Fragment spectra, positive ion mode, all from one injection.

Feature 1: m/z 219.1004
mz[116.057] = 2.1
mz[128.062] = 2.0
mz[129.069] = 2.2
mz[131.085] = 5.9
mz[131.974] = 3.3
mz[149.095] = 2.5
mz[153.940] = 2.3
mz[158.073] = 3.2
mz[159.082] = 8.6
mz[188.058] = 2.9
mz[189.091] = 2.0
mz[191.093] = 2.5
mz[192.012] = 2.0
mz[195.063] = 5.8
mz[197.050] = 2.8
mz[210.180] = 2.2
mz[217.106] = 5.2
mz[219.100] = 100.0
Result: Composition C13H15O3+; not identified further. A better scan would help confirm this. Elutes at 2.3 min.

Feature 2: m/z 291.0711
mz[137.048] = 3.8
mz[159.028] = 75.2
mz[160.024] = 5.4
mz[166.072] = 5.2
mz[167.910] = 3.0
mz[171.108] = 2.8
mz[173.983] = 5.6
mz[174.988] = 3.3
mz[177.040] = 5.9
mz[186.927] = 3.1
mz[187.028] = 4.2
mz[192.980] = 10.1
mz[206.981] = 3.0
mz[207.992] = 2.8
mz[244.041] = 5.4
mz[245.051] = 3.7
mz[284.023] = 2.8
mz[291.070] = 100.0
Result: [M+Na]+ of C10H12N4O5; best candidate, uncertain: Inosine, O=c1nc[nH]c2c1ncn2C1OC(CO)C(O)C1O. Likely class: Purine nucleosides. A better scan would help confirm this. Confidence 0.67. Elutes at 1.1 min.
Chance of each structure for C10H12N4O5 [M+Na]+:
Inosine, O=c1nc[nH]c2c1ncn2C1OC(CO)C(O)C1O (67%)
Allopurinol riboside, OCC1OC(n2ncc3c(O)ncnc32)C(O)C1O (3%)
not listed (30%)
Peak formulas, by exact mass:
291.070 = C10H12N4NaO5+ precursor
177.040 = C7H5N4O2+
160.024 = C5H6NO5+

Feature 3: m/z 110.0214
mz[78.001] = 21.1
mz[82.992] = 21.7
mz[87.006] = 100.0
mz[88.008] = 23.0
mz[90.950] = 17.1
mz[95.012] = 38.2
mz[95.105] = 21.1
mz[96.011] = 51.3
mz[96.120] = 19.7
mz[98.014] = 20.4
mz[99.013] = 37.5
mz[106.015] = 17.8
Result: No confident match or formula. Elutes at 2.5 min.

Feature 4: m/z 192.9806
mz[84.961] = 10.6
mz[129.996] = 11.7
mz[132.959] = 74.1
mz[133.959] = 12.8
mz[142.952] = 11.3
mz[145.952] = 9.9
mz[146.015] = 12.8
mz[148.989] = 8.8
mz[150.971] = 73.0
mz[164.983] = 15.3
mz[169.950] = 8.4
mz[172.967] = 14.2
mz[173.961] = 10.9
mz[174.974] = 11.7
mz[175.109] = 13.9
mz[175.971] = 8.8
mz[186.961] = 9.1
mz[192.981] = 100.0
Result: Losses from the precursor: C2H2O to 150.971, C2H4O2 to 132.959. Elutes at 1.3 min.

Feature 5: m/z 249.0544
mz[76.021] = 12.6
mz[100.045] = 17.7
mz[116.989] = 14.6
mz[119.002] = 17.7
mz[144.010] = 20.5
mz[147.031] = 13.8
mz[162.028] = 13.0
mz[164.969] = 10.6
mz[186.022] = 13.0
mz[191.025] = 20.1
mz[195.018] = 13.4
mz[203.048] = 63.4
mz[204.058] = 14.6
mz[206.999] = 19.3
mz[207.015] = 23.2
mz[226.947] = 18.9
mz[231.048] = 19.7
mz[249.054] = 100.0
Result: Tentative composition C8H13N2O5S+. A better scan would help confirm this. Elutes at 0.8 min.

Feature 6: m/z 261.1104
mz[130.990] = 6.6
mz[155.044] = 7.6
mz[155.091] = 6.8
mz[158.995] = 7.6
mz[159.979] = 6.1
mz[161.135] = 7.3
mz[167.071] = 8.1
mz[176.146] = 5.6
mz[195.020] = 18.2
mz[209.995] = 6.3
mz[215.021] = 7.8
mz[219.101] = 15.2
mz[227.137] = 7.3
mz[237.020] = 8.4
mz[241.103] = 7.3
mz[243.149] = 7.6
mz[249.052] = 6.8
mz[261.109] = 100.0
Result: Losses from the precursor: HF to 241.103, C2H2O to 219.101. Elutes at 2.3 min.

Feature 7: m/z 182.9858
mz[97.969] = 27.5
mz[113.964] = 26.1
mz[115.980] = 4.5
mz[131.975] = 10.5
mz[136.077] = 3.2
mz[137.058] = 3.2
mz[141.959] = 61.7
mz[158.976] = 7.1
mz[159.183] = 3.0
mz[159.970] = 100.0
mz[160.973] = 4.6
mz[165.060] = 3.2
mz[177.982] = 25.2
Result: Reads as inorganic or metal-containing ion. Confidence 0.80. Elutes at 1.5 min.

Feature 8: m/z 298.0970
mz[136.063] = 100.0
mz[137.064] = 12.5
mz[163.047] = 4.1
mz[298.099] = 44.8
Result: Tentatively 5'-methylthioadenosine, CSCC1OC(n2cnc3c(N)ncnc32)C(O)C1O or a related isomer (C11H15N5O3S, [M+H]+). Confidence 0.62. Elutes at 1.8 min.
Chance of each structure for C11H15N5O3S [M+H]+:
5'-methylthioadenosine, CSCC1OC(n2cnc3c(N)ncnc32)C(O)C1O (35%)
not listed (65%)
Peak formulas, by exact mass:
298.099 = C11H16N5O3S+ precursor
136.063 = C7H8N2O+•

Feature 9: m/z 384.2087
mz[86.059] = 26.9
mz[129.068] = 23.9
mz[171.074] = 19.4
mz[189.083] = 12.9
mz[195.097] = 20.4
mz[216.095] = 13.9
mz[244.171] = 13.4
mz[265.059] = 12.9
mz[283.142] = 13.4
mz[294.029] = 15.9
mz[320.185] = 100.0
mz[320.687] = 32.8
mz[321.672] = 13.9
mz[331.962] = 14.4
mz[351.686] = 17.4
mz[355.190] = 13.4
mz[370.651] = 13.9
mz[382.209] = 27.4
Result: Unknown. Elutes at 1.7 min.

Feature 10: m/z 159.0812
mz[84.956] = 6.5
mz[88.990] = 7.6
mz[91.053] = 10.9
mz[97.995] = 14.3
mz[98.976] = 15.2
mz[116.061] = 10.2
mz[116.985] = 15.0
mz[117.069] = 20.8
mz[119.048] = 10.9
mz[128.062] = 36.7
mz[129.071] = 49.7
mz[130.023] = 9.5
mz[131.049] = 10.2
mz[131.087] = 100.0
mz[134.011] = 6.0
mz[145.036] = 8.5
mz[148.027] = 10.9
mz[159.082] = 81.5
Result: Losses from the precursor: CO to 131.087, C2H4 to 131.049, CH2O to 129.071, C2H2O to 117.069. Elutes at 2.3 min.

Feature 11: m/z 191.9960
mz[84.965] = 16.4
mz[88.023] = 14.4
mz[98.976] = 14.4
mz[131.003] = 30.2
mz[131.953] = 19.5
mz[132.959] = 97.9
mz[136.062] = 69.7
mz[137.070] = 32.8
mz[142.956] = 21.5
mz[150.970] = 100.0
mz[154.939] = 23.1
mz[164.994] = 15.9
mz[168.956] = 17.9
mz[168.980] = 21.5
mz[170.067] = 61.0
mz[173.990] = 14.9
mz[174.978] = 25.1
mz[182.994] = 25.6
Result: Tentative composition C5H6NO5S+. This ion alone may not settle the call. Much of the strong signal is not assigned to this ion. Elutes at 0.8 min.

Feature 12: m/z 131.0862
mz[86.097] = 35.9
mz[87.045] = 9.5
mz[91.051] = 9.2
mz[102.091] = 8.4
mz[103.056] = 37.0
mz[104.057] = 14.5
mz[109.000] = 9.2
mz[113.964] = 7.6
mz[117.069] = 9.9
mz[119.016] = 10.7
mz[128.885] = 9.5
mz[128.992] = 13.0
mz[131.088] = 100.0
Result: Unknown. Elutes at 2.3 min.

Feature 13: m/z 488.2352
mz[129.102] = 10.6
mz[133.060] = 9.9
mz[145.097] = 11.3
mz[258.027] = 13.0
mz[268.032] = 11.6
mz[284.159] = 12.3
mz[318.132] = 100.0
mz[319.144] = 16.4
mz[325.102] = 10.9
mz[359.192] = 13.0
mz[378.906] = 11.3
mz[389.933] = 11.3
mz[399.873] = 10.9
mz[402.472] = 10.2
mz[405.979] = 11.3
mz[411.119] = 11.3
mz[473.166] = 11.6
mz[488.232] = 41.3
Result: Tentative composition C24H34N5O4S+. A better scan would help confirm this. Confidence 0.55. Elutes at 1.8 min.
Chance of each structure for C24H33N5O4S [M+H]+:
Cc1ncsc1-c1ccc(CNC(=O)C2CC(O)CN2C(=O)C(NC(=O)CN)C(C)(C)C)cc1 (32%)
not listed (68%)
Peak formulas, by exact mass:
488.232 = C24H34N5O4S+ precursor
318.132 = C21H20NS+
284.159 = C13H22N3O4+
258.027 = C7H8N5O4S+
145.097 = C6H13N2O2+
133.060 = C4H9N2O3+
129.102 = C6H13N2O+

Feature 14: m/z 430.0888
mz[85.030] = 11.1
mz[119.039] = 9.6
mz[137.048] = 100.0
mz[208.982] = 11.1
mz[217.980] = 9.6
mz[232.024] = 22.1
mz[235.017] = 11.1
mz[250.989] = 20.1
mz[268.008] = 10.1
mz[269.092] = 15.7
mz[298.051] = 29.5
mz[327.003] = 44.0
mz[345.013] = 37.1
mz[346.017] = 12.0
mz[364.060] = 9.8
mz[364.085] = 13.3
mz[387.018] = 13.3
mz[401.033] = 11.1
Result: Formula candidates: C20H20N3O4S2+, score 0.19. Elutes at 1.1 min.

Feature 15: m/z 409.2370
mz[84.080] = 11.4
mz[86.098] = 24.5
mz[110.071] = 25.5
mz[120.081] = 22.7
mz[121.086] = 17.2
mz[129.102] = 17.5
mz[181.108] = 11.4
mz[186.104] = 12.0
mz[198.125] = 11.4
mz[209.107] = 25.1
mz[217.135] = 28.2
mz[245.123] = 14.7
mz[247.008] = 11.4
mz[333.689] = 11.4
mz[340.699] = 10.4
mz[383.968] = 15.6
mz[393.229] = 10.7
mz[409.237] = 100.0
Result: Unknown. Elutes at 2.1 min.

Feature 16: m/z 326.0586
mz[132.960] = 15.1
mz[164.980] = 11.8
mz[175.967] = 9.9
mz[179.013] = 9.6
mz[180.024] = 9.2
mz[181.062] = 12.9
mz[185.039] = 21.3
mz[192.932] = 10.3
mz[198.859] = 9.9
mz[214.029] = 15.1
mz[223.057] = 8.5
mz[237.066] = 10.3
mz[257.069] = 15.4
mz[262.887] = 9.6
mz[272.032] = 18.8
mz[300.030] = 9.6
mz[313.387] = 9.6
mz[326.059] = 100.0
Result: Losses from the precursor: C2H8NO4P to 185.039. Elutes at 0.7 min.

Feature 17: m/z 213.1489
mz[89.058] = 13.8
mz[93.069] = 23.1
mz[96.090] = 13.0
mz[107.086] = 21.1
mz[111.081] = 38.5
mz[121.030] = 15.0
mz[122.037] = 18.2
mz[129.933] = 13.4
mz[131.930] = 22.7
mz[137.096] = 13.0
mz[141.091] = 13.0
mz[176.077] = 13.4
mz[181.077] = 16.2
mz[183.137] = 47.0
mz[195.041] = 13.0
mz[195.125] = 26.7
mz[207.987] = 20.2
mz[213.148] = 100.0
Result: Tentative composition C12H21O3+. Elutes at 2.4 min.

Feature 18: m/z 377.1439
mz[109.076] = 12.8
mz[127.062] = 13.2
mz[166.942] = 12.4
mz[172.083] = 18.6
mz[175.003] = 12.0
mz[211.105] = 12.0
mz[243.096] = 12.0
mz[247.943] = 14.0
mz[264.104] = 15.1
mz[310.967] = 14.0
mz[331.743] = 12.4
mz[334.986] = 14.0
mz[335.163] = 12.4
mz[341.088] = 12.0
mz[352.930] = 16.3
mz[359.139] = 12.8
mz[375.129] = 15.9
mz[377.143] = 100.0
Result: Tentative composition C17H21N4O6+. A better scan would help confirm this. Elutes at 2.0 min.

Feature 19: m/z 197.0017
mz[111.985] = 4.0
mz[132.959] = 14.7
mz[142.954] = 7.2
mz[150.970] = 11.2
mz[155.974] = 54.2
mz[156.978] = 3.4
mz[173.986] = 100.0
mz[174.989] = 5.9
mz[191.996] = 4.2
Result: Reads as inorganic or metal-containing ion. Confidence 0.80. Elutes at 1.5 min.

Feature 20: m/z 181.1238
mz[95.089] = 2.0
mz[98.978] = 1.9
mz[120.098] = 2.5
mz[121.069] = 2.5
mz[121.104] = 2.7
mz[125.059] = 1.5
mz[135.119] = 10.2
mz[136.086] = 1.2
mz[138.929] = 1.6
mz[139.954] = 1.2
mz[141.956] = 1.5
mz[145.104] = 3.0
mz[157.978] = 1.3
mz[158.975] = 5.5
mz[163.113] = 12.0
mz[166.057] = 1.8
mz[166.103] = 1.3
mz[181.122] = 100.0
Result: Losses from the precursor: H2O to 163.113, CH2O2 to 135.119, C2H4O2 to 121.104. Elutes at 2.9 min.

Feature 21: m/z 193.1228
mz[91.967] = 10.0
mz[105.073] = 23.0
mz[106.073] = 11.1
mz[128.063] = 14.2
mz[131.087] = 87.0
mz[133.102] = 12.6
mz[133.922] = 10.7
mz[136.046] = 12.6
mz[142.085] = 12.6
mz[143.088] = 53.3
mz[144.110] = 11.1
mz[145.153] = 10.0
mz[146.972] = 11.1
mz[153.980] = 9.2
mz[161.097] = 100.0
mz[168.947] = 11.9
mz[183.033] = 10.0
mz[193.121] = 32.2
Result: Composition C12H17O2+; not identified further. A better scan would help confirm this. Much of the strong signal is not assigned to this ion. Elutes at 2.7 min.

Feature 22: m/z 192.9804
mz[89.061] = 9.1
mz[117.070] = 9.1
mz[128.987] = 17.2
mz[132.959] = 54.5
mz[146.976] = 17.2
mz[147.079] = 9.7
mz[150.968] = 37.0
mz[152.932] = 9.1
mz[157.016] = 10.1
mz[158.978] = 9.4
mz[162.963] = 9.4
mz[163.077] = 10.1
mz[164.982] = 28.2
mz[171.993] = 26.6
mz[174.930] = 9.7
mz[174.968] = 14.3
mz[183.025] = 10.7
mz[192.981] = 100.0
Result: Losses from the precursor: C2H4O2 to 132.959. Elutes at 0.8 min.

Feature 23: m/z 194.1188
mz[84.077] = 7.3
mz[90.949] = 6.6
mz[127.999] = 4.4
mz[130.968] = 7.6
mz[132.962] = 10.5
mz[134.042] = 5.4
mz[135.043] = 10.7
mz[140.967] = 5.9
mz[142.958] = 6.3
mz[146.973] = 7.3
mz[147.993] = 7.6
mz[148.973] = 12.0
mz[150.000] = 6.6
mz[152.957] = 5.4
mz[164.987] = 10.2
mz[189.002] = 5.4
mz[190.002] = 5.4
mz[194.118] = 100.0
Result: Tentative composition C11H16NO2+. A better scan would help confirm this. Elutes at 1.6 min.

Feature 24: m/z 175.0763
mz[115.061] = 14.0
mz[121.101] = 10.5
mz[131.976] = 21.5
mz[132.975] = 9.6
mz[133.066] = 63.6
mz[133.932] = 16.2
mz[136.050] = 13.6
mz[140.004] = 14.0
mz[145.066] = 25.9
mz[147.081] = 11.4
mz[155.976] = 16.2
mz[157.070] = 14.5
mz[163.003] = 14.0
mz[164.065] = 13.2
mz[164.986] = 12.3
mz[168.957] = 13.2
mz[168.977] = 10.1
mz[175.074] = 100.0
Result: Composition C11H11O2+; not identified further. A better scan would help confirm this. Elutes at 2.5 min.

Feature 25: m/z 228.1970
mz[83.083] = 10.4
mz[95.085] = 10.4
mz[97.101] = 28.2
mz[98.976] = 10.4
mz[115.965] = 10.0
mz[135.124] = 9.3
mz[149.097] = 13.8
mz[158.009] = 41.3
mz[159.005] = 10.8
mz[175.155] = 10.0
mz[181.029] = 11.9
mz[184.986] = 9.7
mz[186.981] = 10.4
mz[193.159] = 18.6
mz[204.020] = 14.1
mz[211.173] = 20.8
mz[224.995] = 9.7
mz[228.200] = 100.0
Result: Losses from the precursor: H2O + NH3 to 193.159. Elutes at 3.0 min.

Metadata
MS platform: maXis
Sample: run type: pooled QC
Data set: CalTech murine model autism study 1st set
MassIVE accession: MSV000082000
